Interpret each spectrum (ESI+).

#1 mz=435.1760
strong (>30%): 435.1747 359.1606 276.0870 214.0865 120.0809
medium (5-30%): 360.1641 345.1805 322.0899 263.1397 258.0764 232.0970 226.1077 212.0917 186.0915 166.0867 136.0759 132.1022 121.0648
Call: Likely formula C21H26N2O8 ([M+H]+, ion C21H27N2O8+). A better scan would help confirm this. Estimated probability 0.78. RT 3.4 min.
Peak assignments: 121.0648 C8H9O+; 132.1022 C6H14NO2+; 166.0867 C9H12NO2+; 186.0915 C12H12NO+; 212.0917 C10H14NO4+; 214.0865 C13H12NO2+; 226.1077 C11H16NO4+; 232.0970 C13H14NO3+; 258.0764 C14H12NO4+ loss of C7H15NO4; 263.1397 C14H19N2O3+ loss of C7H8O5; 276.0870 C14H14NO5+ loss of C7H13NO3; 345.1805 C19H25N2O4+ loss of C2H2O4; 359.1606 C19H23N2O5+ loss of C2H4O3; 435.1747 precursor

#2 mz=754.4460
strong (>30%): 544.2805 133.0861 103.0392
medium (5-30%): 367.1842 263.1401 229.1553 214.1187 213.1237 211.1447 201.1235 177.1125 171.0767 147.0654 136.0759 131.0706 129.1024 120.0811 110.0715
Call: Ion formula probably C32H68NO18+. A better scan would help confirm this. Estimated probability 0.77. RT 3.4 min.
Peak assignments: 103.0392 C4H7O3+; 131.0706 C6H11O3+; 133.0861 C6H13O3+; 147.0654 C6H11O4+; 177.1125 C8H17O4+

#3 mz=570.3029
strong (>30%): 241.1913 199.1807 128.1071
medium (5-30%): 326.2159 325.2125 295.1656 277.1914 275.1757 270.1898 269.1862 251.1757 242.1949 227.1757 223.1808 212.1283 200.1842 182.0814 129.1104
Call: By mass alone: 128.1071 C7H14NO+. RT 3.4 min.

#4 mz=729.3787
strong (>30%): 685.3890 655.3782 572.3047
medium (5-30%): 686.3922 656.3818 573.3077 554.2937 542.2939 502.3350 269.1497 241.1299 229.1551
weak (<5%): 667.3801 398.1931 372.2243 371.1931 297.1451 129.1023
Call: Mass differences fit CO2 to 685.3890, C2H2O3 to 655.3782. RT 3.4 min.

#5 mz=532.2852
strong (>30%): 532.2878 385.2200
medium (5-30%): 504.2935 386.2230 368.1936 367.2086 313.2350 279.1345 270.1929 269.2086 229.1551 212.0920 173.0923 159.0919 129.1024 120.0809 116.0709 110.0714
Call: By mass alone: 173.0923 C7H13N2O3+, 159.0919 C10H11N2+, 116.0709 C5H10NO2+, 110.0714 C5H8N3+. RT 3.4 min.

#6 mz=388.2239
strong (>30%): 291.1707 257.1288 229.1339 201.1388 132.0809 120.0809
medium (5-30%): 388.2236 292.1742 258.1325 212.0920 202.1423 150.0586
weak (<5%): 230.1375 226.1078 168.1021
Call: Likely formula C21H29N3O4 ([M+H]+, ion C21H30N3O4+). Likely class: Carboxylic acids and derivatives. Estimated probability 0.86. RT 3.4 min.
Peak assignments: 132.0809 C9H10N+; 201.1388 C13H17N2+ loss of C8H13NO4; 212.0920 C10H14NO4+ loss of C11H16N2; 229.1339 C14H17N2O+ loss of C7H13NO3; 257.1288 C15H17N2O2+ loss of C6H13NO2; 291.1707 C16H23N2O3+ loss of C5H7NO; 388.2236 precursor

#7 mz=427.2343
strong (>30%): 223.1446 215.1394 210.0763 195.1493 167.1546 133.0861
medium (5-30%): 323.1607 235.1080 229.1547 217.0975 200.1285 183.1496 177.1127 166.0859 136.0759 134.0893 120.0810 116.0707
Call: Likely formula C23H30N4O4 ([M+H]+, ion C23H31N4O4+). A better scan would help confirm this. Estimated probability 0.87. RT 3.4 min.
Peak assignments: 116.0707 C5H10NO2+; 166.0859 C9H12NO2+; 167.1546 C10H19N2+; 183.1496 C10H19N2O+; 195.1493 C11H19N2O+; 200.1285 C10H18NO3+; 210.0763 C10H12NO4+; 215.1394 C10H19N2O3+; 217.0975 C12H13N2O2+; 223.1446 C12H19N2O2+; 229.1547 C11H21N2O3+ loss of C12H10N2O; 235.1080 C12H15N2O3+ loss of C11H16N2O

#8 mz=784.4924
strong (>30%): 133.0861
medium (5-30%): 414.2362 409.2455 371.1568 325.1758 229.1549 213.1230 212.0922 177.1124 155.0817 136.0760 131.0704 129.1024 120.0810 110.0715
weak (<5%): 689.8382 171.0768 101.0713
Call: [M+NH4]+ of C34H70O18; probably HO-PEG17-OH, OCCOCCOCCOCCOCCOCCOCCOCCOCCOCCOCCOCCOCCOCCOCCOCCOCCO or a near isomer. Likely class: Organooxygen compounds. Estimated probability 0.82. RT 3.4 min.
Peak assignments: 131.0704 C6H11O3+; 133.0861 C6H13O3+; 177.1124 C8H17O4+; 212.0922 C10H14NO4+; 409.2455 C22H35NO6+•
Structure candidates for C34H70O18 [M+NH4]+, most likely first: HO-PEG17-OH, OCCOCCOCCOCCOCCOCCOCCOCCOCCOCCOCCOCCOCCOCCOCCOCCOCCO (0.35); none of these (0.65)

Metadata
Organism or sample type: Methylibium sp. CF468
Mass spectrometer: Q Exactive
Preparation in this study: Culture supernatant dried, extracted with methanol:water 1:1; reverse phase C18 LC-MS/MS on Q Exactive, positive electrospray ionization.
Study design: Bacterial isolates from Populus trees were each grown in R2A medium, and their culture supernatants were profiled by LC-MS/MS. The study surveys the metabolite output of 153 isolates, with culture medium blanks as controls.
Run details: material: culture supernatant; method: C18 reverse phase, positive mode, Q Exactive; strain: Methylibium sp. CF468; medium: R2A; extract: methanol-water (1:1)
Title: Populus trees 153 microbial isolates
